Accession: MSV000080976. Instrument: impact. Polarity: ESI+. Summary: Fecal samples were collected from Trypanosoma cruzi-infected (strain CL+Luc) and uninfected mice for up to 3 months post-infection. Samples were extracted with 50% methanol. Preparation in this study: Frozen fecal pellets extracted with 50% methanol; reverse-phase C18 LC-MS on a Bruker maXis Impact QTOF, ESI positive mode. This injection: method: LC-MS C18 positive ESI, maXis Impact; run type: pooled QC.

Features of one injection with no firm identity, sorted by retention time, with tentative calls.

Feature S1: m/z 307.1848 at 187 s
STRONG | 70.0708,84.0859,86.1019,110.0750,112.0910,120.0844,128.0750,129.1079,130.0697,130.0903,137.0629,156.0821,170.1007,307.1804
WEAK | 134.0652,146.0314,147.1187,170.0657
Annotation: Formula: undetermined. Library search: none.

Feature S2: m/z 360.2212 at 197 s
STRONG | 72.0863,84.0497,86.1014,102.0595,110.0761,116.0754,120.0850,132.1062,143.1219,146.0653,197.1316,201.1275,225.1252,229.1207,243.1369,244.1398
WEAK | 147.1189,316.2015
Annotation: Ion formula probably C21H30NO4+. The call may need more than this one scan. Some main peaks are unassigned, so the spectrum may be mixed.

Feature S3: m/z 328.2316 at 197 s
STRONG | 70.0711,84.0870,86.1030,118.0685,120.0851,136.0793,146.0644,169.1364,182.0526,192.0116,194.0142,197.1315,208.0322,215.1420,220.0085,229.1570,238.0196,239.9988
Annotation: Ion formula probably C14H34NO7+. The call may need more than this one scan. Some main peaks are unassigned, so the spectrum may be mixed.

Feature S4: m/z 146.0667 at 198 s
STRONG | 91.0589 [C4H11S+ (C2HNO lost)],117.0614,121.9706,128.0537 [C6H10NS+ (H2O lost)],129.0511,146.0642 [C6H12NOS+ precursor]
WEAK | 62.9354,64.9327,77.0437,95.0542,101.0445,103.0593,105.0494,118.0692 [C5H12NS+ (CO lost)],119.0535,123.9688,130.0466,131.9648
Annotation: C6H12NOS+; most likely C6H11NOS as [M+H]+. No structure assigned. (p = 0.87)

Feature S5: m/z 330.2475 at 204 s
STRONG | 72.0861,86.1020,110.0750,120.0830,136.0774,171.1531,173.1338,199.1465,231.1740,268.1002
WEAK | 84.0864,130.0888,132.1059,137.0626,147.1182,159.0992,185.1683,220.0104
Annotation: Formula: undetermined. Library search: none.

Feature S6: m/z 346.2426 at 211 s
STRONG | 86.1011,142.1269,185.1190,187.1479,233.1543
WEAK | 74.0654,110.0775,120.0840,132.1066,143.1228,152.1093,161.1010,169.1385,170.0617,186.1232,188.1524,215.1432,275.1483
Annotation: Formula candidates: C18H36NO3S+ (score 0.49, explains 42%). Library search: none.

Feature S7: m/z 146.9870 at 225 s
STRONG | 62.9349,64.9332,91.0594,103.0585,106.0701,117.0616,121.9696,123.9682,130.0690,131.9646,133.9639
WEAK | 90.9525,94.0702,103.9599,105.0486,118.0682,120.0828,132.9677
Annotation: Reads as inorganic or metal-containing ion. (p = 0.80)

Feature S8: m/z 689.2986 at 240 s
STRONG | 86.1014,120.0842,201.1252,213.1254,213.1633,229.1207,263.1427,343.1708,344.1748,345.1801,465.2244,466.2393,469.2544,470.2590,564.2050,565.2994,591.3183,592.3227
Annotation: Neutral losses: H3PO4 to 591.3183. Formula: undetermined. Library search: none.

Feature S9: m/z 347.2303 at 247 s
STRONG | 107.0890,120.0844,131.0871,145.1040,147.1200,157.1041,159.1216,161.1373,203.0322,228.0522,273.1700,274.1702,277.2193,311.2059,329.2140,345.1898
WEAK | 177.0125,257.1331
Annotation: Formula: undetermined. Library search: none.

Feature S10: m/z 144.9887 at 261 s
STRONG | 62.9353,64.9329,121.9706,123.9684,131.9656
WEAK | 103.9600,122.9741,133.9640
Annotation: Reads as inorganic or metal-containing ion. (p = 0.80)

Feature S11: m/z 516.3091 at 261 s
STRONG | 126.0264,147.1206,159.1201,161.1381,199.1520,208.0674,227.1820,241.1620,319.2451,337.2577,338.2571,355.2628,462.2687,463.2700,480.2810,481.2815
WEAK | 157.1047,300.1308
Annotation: Formula: undetermined. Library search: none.

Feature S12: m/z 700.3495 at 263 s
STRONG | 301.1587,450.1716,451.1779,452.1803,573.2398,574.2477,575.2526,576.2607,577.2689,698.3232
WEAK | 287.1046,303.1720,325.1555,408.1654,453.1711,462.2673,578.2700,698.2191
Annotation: Formula: undetermined. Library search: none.

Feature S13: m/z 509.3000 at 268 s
STRONG | 85.0334,126.0260,177.1685,259.1939,297.2082,330.1766,383.2931 [C21H39N2O4+ (C4H2N2O3 lost)],384.2773 [C21H38NO5+ (C4H3N3O2 lost)],385.2797
WEAK | 144.1064,145.1075,180.1057,195.1763 [C13H23O+],325.2024 [C18H29O5+ (C7H12N4O2 lost)],343.1669,344.1714 [C16H26NO7+ (C9H15N3 lost)],348.1858,385.1404
Annotation: Ion formula probably C25H41N4O7+. The call may need more than this one scan. (p = 0.56)

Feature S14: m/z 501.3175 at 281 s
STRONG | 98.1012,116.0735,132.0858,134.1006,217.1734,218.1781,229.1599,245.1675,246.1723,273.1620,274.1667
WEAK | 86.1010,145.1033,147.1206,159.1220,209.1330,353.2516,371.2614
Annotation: Formula candidates: C29H45N2O3S+ (score 0.12, explains 80%). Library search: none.

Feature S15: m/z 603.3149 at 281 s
STRONG | 116.0744,120.0851,131.0742,133.0882,180.1057,200.0959,227.1052 [C10H15N2O4+],228.0902,263.1412 [C14H19N2O3+],295.1678 [C15H23N2O4+],303.1731 [C17H23N2O3+],313.1783 [C15H25N2O5+],314.1806,317.1528,341.1735 [C16H25N2O6+],357.1818,488.2462 [C30H34NO5+ (C4H9N3O lost)]
WEAK | 182.0870
Annotation: Ion formula probably C34H43N4O6+. This scan alone may not settle the call. (p = 0.69)

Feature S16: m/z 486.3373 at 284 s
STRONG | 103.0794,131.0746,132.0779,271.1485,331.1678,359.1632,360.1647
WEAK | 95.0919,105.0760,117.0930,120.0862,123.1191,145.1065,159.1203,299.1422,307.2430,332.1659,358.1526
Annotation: Formula: undetermined. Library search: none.

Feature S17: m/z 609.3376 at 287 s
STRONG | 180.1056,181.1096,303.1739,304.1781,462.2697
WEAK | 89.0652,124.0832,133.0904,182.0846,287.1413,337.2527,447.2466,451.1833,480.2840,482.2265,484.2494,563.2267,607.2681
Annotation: Ion formula probably C33H45N4O7+.

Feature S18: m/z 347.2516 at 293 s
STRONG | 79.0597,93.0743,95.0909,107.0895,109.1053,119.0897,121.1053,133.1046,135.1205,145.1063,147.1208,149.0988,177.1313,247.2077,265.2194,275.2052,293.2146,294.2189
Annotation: Formula: undetermined. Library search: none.

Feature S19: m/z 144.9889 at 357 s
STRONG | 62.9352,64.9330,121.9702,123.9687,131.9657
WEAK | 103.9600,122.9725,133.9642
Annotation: Reads as inorganic or metal-containing ion. (p = 0.80)

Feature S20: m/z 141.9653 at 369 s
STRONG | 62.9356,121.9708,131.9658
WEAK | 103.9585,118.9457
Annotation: Reads as inorganic or metal-containing ion. (p = 0.80)

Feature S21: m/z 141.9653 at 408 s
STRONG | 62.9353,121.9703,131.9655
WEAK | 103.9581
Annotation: Reads as inorganic or metal-containing ion. (p = 0.80)

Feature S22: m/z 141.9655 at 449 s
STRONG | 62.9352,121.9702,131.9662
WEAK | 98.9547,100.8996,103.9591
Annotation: Reads as inorganic or metal-containing ion. (p = 0.80)

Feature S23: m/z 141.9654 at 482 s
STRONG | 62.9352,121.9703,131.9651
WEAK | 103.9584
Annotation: Reads as inorganic or metal-containing ion. (p = 0.80)

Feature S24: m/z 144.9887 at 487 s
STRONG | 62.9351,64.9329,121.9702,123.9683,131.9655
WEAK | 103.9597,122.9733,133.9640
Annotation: Reads as inorganic or metal-containing ion. (p = 0.80)

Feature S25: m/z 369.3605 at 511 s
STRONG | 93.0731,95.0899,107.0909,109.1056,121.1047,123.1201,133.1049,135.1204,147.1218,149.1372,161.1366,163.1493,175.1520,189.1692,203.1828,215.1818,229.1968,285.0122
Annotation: Formula: undetermined. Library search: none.
